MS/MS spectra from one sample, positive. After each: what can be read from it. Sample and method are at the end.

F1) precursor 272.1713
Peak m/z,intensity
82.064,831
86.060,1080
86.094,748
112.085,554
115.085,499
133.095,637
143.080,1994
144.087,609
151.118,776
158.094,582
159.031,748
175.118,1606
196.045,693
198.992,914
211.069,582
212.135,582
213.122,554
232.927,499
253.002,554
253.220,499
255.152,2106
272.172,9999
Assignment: Tentative composition C11H22N5O3+. The call may need more than this one scan. Confidence 0.54. It comes off at 36 s.
Structure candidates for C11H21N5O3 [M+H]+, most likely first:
- NC(N)=NCCCC(N)C(=O)N1CCCC1C(=O)O 0.20
- other 0.80
Peaks:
- m/z 82.064 C5H8N+
- m/z 86.060 C4H8NO+
- m/z 151.118 C4H15N4O2+
- m/z 175.118 C6H15N4O2+
- m/z 213.122 C10H17N2O3+
- m/z 272.172 precursor

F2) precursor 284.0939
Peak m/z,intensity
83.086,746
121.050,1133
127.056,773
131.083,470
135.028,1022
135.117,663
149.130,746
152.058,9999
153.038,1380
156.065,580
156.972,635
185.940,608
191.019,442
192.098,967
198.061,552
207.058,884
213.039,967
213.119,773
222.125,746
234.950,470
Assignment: Small ions: 135.117 C10H15+, 83.086 C6H11+. It comes off at 57 s.

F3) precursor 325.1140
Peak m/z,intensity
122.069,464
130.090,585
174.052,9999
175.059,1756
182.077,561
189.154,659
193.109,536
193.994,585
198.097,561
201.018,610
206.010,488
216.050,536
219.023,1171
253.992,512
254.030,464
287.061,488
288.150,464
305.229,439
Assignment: Ranked ion formulas (unconfirmed): C13H17N4O6+ (score 0.11, explains 58%). It comes off at 106 s.

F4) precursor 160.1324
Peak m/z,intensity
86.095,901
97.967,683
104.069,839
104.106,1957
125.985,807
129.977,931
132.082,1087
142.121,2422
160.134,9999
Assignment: Tentative composition C8H18NO2+. A better scan would help confirm this. It comes off at 134 s.

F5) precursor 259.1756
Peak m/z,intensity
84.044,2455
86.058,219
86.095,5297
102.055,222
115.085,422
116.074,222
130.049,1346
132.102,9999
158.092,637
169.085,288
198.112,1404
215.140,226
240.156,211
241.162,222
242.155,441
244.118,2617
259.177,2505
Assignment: Tentative composition C11H23N4O3+. A better scan would help confirm this. Confidence 0.76. It comes off at 136 s.
Peaks:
- m/z 84.044 C4H6NO+
- m/z 130.049 C5H8NO3+
- m/z 132.102 C6H14NO2+
- m/z 158.092 C6H12N3O2+
- m/z 198.112 C10H16NO3+
- m/z 259.177 precursor

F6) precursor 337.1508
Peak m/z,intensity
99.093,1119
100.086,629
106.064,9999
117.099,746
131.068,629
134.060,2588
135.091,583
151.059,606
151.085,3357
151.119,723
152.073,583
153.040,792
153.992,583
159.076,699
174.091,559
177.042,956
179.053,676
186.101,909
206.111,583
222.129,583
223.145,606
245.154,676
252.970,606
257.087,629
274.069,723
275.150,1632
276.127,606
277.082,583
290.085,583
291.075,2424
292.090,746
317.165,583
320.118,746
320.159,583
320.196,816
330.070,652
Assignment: Tentative composition C15H21N4O5+. A better scan would help confirm this. It comes off at 139 s.

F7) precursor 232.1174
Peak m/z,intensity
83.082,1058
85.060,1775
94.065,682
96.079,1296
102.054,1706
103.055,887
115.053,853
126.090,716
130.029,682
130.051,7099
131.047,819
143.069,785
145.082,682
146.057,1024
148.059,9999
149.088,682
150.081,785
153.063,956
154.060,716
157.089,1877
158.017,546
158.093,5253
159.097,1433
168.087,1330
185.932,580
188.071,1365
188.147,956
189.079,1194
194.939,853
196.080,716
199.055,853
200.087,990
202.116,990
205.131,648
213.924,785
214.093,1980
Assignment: Ion formula C10H18NO5+; adduct and structure open. A better scan would help confirm this. It comes off at 150 s.

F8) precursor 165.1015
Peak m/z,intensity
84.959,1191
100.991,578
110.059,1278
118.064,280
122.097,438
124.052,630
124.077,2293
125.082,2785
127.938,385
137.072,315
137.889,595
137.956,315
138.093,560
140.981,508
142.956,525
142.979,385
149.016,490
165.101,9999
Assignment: Tentative composition C9H13N2O+. A better scan would help confirm this. It comes off at 159 s.

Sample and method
Organism or sample type: Homo sapiens
Acquired on: maXis impact HD
Study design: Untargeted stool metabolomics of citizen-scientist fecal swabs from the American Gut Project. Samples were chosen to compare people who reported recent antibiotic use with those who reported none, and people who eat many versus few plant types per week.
Extract: 90% ethanol-water
Material: stool (fecal swab)
Method: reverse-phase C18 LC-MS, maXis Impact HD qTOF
Project: American Gut Phase 1 - Metabolomics
Keywords: human, stool, fecal, metabolome
Repository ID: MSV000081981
